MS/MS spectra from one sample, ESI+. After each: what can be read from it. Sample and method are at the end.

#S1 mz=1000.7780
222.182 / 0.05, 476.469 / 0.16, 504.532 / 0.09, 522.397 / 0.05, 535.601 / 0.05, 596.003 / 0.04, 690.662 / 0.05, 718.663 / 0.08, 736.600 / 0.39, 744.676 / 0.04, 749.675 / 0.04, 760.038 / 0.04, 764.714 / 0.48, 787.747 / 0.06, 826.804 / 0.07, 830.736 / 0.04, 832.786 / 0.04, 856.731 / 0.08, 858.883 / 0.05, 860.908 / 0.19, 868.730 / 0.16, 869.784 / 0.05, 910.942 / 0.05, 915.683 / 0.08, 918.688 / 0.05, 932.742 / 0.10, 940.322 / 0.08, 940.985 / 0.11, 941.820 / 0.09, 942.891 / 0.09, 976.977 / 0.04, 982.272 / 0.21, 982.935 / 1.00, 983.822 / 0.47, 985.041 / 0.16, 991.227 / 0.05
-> Ion formula probably C60H107NO8P+. A better scan would help confirm this. Observed at 1500 s.

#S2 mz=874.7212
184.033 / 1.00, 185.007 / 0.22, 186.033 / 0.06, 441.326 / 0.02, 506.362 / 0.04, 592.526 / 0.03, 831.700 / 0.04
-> Tentatively the lipid PC 42:1 (C50H98NO8P, [M+H]+). The selected precursor is its M+2 isotope peak. Observed at 1516 s.

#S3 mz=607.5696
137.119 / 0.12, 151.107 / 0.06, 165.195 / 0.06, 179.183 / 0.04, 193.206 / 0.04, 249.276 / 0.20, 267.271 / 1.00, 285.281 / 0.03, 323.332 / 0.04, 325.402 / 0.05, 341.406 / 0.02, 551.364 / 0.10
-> Ion formula C39H75O4+; adduct and structure open. A better scan would help confirm this. Some main peaks are unassigned, so the spectrum may be mixed. Observed at 1513 s.

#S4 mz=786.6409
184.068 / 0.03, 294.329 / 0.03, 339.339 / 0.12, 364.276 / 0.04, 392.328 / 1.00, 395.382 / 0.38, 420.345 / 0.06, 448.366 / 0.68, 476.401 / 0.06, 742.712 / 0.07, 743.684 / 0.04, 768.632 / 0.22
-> Ion formula C45H89NO7P+; adduct and structure open. A better scan would help confirm this. Observed at 1505 s.

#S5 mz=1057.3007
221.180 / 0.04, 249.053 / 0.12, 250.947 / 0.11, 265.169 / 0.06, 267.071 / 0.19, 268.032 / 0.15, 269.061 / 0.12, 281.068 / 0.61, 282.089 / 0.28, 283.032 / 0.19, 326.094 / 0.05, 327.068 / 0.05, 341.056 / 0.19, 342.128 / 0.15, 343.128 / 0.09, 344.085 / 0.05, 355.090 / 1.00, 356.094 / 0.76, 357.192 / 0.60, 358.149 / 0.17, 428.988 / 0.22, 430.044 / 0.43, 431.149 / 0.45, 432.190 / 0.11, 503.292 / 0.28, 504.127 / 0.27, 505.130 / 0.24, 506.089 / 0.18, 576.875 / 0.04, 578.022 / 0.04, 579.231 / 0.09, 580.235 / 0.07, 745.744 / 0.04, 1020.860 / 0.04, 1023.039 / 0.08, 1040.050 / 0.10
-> Reads as siloxane background ion. A better scan would help confirm this. Observed at 1518 s.

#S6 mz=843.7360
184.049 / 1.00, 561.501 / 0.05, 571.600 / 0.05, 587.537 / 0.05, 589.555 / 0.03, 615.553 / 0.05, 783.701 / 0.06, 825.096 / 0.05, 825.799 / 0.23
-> Ion formula probably C49H100N2O6P+. A better scan would help confirm this. Observed at 1523 s.

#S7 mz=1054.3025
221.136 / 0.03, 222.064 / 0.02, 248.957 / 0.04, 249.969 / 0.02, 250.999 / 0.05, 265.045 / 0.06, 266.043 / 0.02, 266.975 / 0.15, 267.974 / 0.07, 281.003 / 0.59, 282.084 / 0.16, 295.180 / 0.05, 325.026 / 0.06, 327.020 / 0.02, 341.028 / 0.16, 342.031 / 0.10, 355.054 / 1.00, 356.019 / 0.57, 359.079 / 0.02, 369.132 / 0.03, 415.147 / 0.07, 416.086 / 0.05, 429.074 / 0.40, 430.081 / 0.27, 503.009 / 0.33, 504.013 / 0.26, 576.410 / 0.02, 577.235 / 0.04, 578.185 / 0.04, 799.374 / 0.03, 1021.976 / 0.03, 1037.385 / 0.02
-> Reads as siloxane background ion. A better scan would help confirm this. Observed at 1517 s.

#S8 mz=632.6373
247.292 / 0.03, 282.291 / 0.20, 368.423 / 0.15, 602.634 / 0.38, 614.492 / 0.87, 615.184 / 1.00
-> Ion formula C42H82NO2+; adduct and structure open. A better scan would help confirm this. Some main peaks are unassigned, so the spectrum may be mixed. Observed at 1527 s.

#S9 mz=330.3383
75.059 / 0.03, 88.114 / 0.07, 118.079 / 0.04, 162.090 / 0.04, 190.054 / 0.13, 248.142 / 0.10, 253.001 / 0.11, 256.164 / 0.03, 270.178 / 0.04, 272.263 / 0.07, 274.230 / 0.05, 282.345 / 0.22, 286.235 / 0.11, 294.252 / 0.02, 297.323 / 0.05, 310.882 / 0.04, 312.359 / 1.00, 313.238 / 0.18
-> Ion formula probably C20H44NO2+. Some main peaks are unassigned, so the spectrum may be mixed. Observed at 1522 s.

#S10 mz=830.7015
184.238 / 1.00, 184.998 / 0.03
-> Ion formula probably C48H97NO7P+. A better scan would help confirm this. Some main peaks are unassigned, so the spectrum may be mixed. Observed at 1501 s.

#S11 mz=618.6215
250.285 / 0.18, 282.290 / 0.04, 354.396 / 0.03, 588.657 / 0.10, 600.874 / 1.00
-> Reads as inorganic or metal-containing ion. Observed at 1507 s.

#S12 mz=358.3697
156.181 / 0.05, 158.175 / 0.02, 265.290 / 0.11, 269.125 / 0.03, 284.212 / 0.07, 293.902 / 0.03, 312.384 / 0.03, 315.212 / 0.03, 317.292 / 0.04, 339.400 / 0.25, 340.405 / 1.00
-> Ion formula C22H48NO2+; adduct and structure open. Some main peaks are unassigned, so the spectrum may be mixed. Observed at 1522 s.

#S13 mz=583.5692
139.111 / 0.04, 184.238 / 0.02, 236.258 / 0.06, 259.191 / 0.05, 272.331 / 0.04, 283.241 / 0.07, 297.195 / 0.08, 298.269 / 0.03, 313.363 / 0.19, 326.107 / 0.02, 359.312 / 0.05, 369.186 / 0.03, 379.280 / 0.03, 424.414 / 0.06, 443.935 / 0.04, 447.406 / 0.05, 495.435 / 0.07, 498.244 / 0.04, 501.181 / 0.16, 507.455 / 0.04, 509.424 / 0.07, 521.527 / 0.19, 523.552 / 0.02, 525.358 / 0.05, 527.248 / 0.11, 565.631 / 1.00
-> Ion formula C37H75O4+; adduct and structure open. A better scan would help confirm this. Some main peaks are unassigned, so the spectrum may be mixed. Observed at 1520 s.

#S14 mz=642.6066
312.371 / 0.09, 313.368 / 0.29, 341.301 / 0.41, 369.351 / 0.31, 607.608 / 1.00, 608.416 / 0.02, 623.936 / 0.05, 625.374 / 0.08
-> Ion formula probably C39H80NO5+. Some main peaks are unassigned, so the spectrum may be mixed. Observed at 1515 s.

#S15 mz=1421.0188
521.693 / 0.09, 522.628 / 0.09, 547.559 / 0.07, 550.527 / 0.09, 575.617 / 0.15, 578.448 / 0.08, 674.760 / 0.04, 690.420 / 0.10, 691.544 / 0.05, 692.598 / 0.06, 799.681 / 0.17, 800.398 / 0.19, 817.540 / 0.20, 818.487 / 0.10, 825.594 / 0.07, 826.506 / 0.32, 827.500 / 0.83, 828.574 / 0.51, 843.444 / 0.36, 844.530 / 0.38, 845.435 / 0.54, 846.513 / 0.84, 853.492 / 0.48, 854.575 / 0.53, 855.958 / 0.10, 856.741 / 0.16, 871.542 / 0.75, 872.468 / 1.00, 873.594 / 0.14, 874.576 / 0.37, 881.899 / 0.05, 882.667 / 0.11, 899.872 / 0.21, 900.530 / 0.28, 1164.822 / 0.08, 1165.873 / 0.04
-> Ion formula probably C77H146NO17P2+. The selected precursor is its M+2 isotope peak. Observed at 1505 s.

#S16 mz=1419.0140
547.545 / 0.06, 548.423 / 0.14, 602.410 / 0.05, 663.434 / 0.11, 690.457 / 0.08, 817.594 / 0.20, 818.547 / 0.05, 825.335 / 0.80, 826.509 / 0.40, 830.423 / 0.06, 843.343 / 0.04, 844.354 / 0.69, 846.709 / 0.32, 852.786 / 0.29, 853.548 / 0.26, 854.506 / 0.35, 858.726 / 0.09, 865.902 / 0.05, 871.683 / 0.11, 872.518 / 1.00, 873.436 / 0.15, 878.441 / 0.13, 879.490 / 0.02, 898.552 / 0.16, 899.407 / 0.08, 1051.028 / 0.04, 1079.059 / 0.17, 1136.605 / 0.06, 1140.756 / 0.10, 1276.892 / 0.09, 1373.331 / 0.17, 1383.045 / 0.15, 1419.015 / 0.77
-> Ion formula probably C77H146NO17P2+. Some main peaks are unassigned, so the spectrum may be mixed. Observed at 1514 s.

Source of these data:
Sample origin: Homo sapiens
Acquired on: LTQ Orbitrap Velos
Study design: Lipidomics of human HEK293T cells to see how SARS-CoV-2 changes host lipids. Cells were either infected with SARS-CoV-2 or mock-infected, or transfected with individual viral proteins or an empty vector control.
Sample metadata: material: cells; time: 48 h; strain: HEK293T; treatment: viral protein NSP13 plasmid
Dataset: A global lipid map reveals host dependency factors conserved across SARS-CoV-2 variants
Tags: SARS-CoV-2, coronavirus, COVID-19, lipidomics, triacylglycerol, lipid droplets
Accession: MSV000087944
